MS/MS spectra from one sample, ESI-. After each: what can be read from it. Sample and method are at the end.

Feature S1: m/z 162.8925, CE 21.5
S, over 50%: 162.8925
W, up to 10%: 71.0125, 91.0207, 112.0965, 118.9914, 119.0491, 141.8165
Likely inorganic or metal-containing ion. This scan alone may not settle the call. Observed at 2011 s.

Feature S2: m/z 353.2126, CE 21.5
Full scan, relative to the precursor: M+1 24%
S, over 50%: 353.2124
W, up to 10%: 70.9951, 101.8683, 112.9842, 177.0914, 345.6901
Tentative composition C23H29O3-. This scan alone may not settle the call. Observed at 2013 s.

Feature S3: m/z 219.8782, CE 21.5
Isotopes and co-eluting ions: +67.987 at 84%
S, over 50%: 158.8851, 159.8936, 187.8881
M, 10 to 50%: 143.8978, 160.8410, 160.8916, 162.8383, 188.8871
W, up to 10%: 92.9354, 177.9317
Likely inorganic or metal-containing ion. Observed at 2014 s.

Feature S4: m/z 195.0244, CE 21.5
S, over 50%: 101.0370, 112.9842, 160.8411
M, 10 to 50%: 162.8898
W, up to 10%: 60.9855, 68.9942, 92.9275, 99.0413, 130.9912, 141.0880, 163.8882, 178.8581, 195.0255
Likely inorganic or metal-containing ion. Observed at 2013 s.

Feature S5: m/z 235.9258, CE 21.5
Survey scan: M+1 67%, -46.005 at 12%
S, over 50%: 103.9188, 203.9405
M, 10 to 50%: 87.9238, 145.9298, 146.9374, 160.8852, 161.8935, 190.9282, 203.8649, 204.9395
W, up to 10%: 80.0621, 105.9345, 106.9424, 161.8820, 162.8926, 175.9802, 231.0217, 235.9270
Likely inorganic or metal-containing ion. Observed at 2011 s.

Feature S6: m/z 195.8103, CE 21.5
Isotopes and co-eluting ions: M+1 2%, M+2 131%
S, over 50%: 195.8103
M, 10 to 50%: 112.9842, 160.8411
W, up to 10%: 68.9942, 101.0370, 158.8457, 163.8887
Likely inorganic or metal-containing ion. Observed at 2012 s.

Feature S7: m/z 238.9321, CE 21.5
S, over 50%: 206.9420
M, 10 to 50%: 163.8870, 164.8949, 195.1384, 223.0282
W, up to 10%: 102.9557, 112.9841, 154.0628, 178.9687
Likely inorganic or metal-containing ion. The spectrum may be mixed. Observed at 2013 s.

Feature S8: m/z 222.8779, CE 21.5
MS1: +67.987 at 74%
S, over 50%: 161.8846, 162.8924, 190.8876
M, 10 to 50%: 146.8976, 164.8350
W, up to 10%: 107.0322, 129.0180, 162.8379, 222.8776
Likely inorganic or metal-containing ion. Observed at 2016 s.

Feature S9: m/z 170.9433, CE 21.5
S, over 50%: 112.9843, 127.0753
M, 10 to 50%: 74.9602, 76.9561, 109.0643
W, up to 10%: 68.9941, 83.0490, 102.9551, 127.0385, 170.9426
Likely inorganic or metal-containing ion. The spectrum may be mixed. Observed at 2010 s.

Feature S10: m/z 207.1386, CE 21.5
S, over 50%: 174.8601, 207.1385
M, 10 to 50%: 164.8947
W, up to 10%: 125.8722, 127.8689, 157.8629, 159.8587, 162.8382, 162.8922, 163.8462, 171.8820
Ion formula C13H19O2-; adduct and structure open. May be an in-source fragment. The spectrum may be mixed. Observed at 2011 s.

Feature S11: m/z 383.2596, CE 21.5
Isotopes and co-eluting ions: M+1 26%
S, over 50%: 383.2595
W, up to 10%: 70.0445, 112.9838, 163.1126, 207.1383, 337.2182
Likely formula C25H36O3 ([M-H]-, ion C25H35O3-). Observed at 2011 s.

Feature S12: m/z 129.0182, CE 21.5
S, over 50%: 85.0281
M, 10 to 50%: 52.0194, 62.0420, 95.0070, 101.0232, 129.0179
Likely inorganic or metal-containing ion. This scan alone may not settle the call. The spectrum may be mixed. Observed at 2012 s.

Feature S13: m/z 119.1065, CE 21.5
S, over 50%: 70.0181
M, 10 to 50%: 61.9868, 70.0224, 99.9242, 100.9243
Likely inorganic or metal-containing ion. This scan alone may not settle the call. The spectrum may be mixed. Observed at 2013 s.

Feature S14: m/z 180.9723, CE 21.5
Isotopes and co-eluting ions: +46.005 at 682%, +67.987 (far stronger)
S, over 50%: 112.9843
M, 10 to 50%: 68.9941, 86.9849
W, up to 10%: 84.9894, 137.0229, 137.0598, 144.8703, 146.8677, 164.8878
Likely inorganic or metal-containing ion. Observed at 2012 s.

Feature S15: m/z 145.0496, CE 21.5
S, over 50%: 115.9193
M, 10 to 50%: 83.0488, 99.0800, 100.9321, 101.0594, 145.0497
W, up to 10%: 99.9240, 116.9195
Likely inorganic or metal-containing ion. This scan alone may not settle the call. The spectrum may be mixed. Observed at 2014 s.

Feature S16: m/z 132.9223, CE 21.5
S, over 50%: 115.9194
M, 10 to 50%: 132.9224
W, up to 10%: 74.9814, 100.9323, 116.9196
Likely inorganic or metal-containing ion. This scan alone may not settle the call. Observed at 2012 s.

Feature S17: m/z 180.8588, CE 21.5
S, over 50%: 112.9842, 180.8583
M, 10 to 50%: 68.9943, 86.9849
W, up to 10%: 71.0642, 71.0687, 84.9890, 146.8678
Likely inorganic or metal-containing ion. The spectrum may be mixed. Observed at 2012 s.

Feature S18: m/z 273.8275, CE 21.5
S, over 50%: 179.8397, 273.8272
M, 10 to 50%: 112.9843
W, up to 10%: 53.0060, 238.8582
Likely inorganic or metal-containing ion. This scan alone may not settle the call. Observed at 2013 s.

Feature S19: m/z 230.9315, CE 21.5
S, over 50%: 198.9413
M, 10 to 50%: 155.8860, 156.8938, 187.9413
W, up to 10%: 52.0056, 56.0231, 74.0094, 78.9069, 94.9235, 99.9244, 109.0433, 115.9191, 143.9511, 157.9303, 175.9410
Likely inorganic or metal-containing ion. Observed at 2011 s.

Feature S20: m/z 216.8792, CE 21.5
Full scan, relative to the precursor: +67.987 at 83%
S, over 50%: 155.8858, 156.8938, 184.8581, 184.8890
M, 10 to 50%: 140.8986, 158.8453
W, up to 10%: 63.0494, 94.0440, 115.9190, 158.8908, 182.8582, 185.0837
Likely inorganic or metal-containing ion. Observed at 2014 s.

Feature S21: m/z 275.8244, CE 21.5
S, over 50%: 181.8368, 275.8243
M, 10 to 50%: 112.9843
Likely inorganic or metal-containing ion. This scan alone may not settle the call. Observed at 2011 s.

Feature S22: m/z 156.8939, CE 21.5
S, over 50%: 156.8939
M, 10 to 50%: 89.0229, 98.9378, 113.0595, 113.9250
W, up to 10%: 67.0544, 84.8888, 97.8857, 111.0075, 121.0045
Likely inorganic or metal-containing ion. The spectrum may be mixed. Observed at 2015 s.

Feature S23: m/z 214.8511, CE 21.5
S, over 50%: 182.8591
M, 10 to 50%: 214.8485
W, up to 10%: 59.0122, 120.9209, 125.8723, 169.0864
Likely inorganic or metal-containing ion. This scan alone may not settle the call. The spectrum may be mixed. Observed at 2015 s.

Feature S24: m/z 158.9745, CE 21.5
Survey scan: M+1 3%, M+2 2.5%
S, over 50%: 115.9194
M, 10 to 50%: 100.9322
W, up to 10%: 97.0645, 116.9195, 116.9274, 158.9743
Likely inorganic or metal-containing ion. Observed at 2015 s.

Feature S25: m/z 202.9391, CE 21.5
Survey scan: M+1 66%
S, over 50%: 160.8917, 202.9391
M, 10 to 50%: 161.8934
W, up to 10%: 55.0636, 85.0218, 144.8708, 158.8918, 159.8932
Likely inorganic or metal-containing ion. Observed at 2015 s.

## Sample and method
Source: Solanum lycopersicum
Instrument: Thermo Q Exactive Plus Orbitrap
Material: roots
Extract: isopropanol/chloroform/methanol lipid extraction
Strain: Moneymaker
Method: C30 reversed phase, negative mode
Treatment: control (no waterlogging)
Sample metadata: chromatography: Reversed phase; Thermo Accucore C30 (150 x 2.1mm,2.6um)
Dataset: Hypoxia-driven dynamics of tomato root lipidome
